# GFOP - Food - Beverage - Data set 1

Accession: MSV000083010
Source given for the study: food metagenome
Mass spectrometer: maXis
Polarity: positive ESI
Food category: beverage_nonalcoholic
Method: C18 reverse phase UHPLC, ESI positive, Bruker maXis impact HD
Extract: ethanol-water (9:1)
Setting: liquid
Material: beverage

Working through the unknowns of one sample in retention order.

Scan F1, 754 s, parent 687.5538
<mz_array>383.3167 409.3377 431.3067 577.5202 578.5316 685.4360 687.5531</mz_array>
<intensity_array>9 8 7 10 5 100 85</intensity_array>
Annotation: The ion is C41H76NaO6+. A better scan would help confirm this.

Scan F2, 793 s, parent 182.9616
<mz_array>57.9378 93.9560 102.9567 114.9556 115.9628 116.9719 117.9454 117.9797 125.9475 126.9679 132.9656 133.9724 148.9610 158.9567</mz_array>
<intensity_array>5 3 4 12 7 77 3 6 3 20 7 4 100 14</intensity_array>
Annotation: Reads as inorganic or metal-containing ion. (p = 0.80)

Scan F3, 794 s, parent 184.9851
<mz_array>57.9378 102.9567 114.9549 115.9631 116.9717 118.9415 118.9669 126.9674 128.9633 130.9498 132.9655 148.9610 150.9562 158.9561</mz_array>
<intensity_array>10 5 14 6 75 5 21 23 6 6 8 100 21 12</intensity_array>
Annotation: Reads as inorganic or metal-containing ion. (p = 0.80)
